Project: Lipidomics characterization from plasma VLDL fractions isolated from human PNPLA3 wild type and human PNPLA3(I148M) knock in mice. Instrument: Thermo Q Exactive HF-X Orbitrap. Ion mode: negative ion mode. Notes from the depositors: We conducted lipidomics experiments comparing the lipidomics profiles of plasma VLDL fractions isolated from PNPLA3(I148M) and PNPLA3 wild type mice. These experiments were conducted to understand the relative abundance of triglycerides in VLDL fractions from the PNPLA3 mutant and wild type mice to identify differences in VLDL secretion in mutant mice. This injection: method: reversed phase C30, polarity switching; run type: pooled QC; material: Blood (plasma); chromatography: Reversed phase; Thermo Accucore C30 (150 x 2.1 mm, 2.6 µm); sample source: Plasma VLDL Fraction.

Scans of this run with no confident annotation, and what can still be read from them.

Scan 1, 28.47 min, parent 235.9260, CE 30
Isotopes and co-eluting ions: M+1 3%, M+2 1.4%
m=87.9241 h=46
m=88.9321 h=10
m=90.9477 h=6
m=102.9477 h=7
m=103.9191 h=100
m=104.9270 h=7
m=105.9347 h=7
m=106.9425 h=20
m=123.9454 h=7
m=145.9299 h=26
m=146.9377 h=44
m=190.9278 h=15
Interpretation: Reads as inorganic or metal-containing ion.

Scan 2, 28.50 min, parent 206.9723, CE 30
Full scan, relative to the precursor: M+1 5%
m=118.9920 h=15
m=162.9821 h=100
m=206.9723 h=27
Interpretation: Reads as inorganic or metal-containing ion. This scan alone may not settle the call.

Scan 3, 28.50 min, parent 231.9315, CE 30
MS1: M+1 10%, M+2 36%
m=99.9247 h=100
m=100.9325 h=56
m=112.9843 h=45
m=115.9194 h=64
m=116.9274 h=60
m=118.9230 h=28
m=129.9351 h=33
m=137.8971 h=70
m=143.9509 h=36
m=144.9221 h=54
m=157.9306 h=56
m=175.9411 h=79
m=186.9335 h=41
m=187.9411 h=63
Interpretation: Reads as inorganic or metal-containing ion.

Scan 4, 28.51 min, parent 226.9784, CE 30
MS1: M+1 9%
m=68.9945 h=22
m=112.9845 h=100 [C2F3O2-]
m=158.9781 h=4
Interpretation: Best ion formula, uncertain: C4HF6O4-.

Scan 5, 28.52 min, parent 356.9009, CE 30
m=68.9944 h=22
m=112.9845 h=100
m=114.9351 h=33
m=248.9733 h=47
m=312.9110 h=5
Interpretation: Reads as inorganic or metal-containing ion. The spectrum may be mixed.

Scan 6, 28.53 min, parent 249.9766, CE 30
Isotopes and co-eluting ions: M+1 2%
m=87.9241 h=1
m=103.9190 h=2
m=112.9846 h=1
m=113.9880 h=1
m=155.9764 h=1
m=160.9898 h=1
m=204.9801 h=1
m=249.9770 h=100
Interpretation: Reads as inorganic or metal-containing ion.

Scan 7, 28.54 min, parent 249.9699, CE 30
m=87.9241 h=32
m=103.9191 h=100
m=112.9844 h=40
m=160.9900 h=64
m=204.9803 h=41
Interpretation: Reads as inorganic or metal-containing ion. The spectrum may be mixed.

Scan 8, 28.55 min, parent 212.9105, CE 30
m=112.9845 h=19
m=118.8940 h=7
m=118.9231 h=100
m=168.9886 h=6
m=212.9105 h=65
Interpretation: Reads as inorganic or metal-containing ion.

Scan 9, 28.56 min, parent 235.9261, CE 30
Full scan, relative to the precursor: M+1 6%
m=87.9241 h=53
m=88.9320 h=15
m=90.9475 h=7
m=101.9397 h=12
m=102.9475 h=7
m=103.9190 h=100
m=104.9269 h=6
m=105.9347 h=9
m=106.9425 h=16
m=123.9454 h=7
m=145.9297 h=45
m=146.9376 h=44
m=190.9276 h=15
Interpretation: Reads as inorganic or metal-containing ion.

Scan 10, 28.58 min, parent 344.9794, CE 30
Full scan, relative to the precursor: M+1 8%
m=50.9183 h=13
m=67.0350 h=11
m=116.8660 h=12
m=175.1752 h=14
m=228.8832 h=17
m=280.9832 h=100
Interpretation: Reads as inorganic or metal-containing ion.

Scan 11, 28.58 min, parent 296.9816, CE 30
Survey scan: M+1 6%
m=68.9945 h=20
m=112.9845 h=100 [C2F3O2-]
Interpretation: Best ion formula, uncertain: C5H4F6NaO6-. Another ion of the same compound would help confirm this.

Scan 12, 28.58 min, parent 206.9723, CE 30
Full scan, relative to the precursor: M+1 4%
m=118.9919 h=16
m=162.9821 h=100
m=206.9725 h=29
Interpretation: Reads as inorganic or metal-containing ion.

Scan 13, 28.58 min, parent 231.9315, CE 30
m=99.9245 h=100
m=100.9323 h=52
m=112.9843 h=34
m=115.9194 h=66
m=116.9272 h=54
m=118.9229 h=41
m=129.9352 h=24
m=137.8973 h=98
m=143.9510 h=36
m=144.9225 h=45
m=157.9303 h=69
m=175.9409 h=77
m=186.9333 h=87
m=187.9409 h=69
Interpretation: Reads as inorganic or metal-containing ion.

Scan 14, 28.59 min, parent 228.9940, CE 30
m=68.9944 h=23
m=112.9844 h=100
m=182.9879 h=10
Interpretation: Best ion formula, uncertain: C4H3F6O4-. This scan alone may not settle the call. The spectrum may be mixed.

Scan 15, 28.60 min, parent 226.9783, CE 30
m=68.9944 h=22
m=112.9844 h=100 [C2F3O2-]
m=158.9778 h=4
Interpretation: Best ion formula, uncertain: C4HF6O4-. This scan alone may not settle the call.

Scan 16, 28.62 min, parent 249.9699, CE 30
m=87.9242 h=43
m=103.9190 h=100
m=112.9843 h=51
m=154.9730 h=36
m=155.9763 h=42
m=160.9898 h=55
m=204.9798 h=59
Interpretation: Reads as inorganic or metal-containing ion. The spectrum may be mixed.

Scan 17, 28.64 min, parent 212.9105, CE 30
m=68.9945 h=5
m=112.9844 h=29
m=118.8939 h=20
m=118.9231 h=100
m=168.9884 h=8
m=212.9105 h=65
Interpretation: Reads as inorganic or metal-containing ion.

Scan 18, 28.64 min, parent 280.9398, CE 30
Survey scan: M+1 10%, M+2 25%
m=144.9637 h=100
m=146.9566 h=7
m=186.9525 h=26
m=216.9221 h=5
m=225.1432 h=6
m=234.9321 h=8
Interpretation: Reads as inorganic or metal-containing ion.

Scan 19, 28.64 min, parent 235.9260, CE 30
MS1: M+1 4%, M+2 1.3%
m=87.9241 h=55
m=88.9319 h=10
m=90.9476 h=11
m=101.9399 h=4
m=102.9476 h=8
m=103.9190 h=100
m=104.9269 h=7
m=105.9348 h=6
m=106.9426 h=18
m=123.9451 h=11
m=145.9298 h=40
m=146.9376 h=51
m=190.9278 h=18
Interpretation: Reads as inorganic or metal-containing ion.

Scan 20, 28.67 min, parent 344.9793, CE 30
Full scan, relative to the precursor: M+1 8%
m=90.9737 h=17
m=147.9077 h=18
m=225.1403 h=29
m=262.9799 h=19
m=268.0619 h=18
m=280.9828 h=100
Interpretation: Reads as inorganic or metal-containing ion.

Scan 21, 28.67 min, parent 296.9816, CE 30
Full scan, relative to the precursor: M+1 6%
m=68.9945 h=22
m=112.9845 h=100 [C2F3O2-]
Interpretation: Best ion formula, uncertain: C5H4F6NaO6-. Another ion of the same compound would help confirm this.

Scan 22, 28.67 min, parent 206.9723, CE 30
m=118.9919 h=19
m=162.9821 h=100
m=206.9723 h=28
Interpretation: Reads as inorganic or metal-containing ion.

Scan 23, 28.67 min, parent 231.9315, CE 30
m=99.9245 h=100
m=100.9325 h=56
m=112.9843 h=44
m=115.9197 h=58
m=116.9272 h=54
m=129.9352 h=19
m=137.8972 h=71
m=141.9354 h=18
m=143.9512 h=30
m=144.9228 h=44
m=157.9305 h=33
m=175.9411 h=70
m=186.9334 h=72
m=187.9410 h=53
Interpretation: Reads as inorganic or metal-containing ion.

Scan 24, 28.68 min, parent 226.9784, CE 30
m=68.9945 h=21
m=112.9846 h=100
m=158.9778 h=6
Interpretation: Reads as inorganic or metal-containing ion.

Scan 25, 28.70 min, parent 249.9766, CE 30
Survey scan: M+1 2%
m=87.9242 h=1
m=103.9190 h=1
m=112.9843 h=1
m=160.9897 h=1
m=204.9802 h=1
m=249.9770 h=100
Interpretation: Reads as inorganic or metal-containing ion.

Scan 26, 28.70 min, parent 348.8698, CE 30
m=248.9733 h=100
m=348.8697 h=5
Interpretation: Reads as inorganic or metal-containing ion.

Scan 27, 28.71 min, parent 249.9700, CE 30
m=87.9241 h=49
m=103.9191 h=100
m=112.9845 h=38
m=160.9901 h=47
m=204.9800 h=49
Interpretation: Reads as inorganic or metal-containing ion. The spectrum may be mixed.

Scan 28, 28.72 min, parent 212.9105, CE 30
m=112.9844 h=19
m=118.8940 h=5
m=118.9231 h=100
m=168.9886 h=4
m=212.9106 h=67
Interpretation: Reads as inorganic or metal-containing ion.

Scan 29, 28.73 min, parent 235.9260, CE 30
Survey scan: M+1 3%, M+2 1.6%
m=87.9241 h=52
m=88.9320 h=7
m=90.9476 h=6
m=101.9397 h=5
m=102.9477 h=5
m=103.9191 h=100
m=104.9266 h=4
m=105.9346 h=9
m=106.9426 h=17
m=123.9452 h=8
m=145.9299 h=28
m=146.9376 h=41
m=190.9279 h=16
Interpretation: Reads as inorganic or metal-containing ion.
